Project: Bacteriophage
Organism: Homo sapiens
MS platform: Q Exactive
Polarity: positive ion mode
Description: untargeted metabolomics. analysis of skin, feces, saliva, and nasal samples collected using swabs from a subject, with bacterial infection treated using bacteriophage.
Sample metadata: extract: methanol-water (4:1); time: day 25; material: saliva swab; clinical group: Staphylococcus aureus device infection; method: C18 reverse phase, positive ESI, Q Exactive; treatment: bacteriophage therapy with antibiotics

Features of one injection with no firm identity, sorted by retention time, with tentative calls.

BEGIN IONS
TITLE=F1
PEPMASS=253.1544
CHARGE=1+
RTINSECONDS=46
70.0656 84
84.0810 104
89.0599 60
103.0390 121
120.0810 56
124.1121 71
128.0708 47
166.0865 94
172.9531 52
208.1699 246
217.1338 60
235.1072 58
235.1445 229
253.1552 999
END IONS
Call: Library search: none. Formula: undetermined. Precursor loses H2O to 235.1445, 2 H2O to 217.1338, C5H7NO3 to 124.1121. Low-mass fragments fit 128.0708 C6H10NO2+, 124.1121 C8H14N+, 120.0810 C8H10N+, 103.0390 C4H7O3+, 89.0599 C4H9O2+, 84.0810 C5H10N+, 70.0656 C4H8N+.

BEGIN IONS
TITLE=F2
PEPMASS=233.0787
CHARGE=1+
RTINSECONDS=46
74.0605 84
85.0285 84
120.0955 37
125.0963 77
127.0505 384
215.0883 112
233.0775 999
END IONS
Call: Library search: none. Ranked ion formulas (unconfirmed): C9H9N6O2+ (60% of fragment height). Low-mass fragments fit 127.0505 C5H7N2O2+, 125.0963 C8H13O+, 85.0285 C4H5O2+, 74.0605 C3H8NO+.

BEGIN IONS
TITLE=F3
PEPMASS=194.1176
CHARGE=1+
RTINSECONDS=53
56.9653 15
58.0656 136 C3H8N+
107.0493 14
120.0810 10
120.0893 8
125.0785 8
135.0442 392 C8H7O2+ (C3H9N lost)
148.0759 16 C9H10NO+ (C2H6O lost)
166.0862 9
176.0702 20
176.1066 18 C11H14NO+ (H2O lost)
188.9251 58
189.0431 15
194.1177 999 C11H16NO2+ precursor
END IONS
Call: [M]+ of C11H16NO2; a weak lead is (4-carboxyphenyl)methyl-trimethylazanium, C[N+](C)(C)Cc1ccc(C(=O)O)cc1 or something close to it.
Ranked candidates for C11H16NO2 [M]+: (4-carboxyphenyl)methyl-trimethylazanium, C[N+](C)(C)Cc1ccc(C(=O)O)cc1, p=49%; (3-carboxyphenyl)methyl-trimethylazanium, C[N+](C)(C)Cc1cccc(C(=O)O)c1, p=6%; not listed, p=45%
